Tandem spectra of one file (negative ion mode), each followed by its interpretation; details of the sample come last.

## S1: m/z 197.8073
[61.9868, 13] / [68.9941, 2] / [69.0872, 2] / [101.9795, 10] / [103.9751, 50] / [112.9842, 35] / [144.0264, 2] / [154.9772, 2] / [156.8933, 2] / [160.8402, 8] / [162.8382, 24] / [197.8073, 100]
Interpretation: Likely inorganic or metal-containing ion. Estimated probability 0.80. The spectrum may be mixed. Retention 2047 s. Collision energy 21.5.

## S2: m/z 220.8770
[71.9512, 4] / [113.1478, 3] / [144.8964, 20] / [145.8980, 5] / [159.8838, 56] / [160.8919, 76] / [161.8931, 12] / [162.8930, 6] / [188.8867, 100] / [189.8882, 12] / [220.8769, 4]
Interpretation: Likely inorganic or metal-containing ion. Estimated probability 0.80. Retention 2048 s. Collision energy 21.5.

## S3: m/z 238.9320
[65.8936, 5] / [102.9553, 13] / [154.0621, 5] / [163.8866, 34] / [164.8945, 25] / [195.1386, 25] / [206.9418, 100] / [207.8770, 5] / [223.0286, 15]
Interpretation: Likely inorganic or metal-containing ion. Estimated probability 0.80. Retention 2048 s. Collision energy 21.5.

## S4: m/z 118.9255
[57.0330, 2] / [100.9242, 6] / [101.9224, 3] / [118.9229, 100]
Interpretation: Likely inorganic or metal-containing ion. This scan alone may not settle the call. Estimated probability 0.78. The spectrum may be mixed. Retention 2048 s. Collision energy 21.5.

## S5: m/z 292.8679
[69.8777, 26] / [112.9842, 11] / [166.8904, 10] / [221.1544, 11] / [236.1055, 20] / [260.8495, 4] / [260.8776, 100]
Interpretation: Likely inorganic or metal-containing ion. Estimated probability 0.80. Retention 2049 s. Collision energy 21.5.

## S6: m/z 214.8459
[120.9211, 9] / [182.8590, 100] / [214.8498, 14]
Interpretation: Likely inorganic or metal-containing ion. Estimated probability 0.65. The spectrum may be mixed. Retention 2049 s. Collision energy 21.5.

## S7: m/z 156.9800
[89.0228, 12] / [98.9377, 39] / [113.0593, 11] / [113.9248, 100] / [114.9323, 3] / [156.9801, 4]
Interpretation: Likely inorganic or metal-containing ion. Estimated probability 0.80. Retention 2050 s. Collision energy 21.5.

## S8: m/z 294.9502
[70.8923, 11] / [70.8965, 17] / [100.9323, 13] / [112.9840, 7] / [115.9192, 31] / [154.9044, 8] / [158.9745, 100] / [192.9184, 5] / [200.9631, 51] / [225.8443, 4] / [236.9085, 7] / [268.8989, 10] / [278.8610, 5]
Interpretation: Likely inorganic or metal-containing ion. Estimated probability 0.80. Retention 2051 s. Collision energy 21.5.

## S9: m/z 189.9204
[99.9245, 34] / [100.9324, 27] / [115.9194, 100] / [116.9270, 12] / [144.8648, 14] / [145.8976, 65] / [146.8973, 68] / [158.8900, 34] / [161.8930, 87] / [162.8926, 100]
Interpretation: Likely inorganic or metal-containing ion. Estimated probability 0.80. Retention 2051 s. Collision energy 21.5.

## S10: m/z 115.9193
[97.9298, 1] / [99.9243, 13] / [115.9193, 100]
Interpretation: Likely inorganic or metal-containing ion. This scan alone may not settle the call. Estimated probability 0.78. Retention 2052 s. Collision energy 21.5.

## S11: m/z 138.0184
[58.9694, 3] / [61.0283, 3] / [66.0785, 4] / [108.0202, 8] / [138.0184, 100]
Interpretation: Likely inorganic or metal-containing ion. This scan alone may not settle the call. Estimated probability 0.78. Retention 2053 s. Collision energy 21.5.

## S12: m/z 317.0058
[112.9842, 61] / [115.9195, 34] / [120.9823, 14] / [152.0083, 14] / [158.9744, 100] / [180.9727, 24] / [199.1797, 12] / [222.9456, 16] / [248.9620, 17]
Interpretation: Likely inorganic or metal-containing ion. Estimated probability 0.80. Retention 2053 s. Collision energy 21.5.

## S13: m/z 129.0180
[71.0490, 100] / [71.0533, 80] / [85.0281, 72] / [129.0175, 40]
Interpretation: Likely inorganic or metal-containing ion. This scan alone may not settle the call. Estimated probability 0.78. The spectrum may be mixed. Retention 2054 s. Collision energy 21.5.

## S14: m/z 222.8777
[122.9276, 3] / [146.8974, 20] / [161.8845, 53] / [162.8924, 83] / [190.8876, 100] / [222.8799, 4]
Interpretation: Likely inorganic or metal-containing ion. Estimated probability 0.80. Retention 2055 s. Collision energy 21.5.

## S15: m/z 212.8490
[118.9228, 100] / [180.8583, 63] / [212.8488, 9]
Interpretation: Likely inorganic or metal-containing ion. Estimated probability 0.80. The spectrum may be mixed. Retention 2055 s. Collision energy 21.5.

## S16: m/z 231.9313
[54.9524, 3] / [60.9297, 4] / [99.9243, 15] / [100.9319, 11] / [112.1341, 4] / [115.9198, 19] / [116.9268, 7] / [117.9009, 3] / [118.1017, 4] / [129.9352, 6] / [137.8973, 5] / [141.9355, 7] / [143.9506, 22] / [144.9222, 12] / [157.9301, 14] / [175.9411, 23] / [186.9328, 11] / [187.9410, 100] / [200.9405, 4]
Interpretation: Likely inorganic or metal-containing ion. Estimated probability 0.80. Retention 2055 s. Collision energy 21.5.

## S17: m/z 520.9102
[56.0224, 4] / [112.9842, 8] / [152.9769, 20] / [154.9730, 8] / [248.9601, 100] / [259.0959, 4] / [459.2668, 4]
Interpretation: Likely inorganic or metal-containing ion. Estimated probability 0.80. Retention 2055 s. Collision energy 21.5.

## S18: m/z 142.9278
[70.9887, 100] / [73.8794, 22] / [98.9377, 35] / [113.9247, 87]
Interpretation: Likely inorganic or metal-containing ion. Estimated probability 0.65. Retention 2056 s. Collision energy 21.5.

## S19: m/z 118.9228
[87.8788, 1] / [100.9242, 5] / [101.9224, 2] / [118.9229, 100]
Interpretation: Likely inorganic or metal-containing ion. This scan alone may not settle the call. Estimated probability 0.78. Retention 2056 s. Collision energy 21.5.

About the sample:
Sample origin: Solanum lycopersicum
MS platform: Thermo Q Exactive Plus Orbitrap
Strain: Moneymaker
Treatment: hypoxia (48 h waterlogging)
Method: C30 reversed phase, negative mode
Extract: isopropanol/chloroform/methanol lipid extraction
Material: roots
Dataset: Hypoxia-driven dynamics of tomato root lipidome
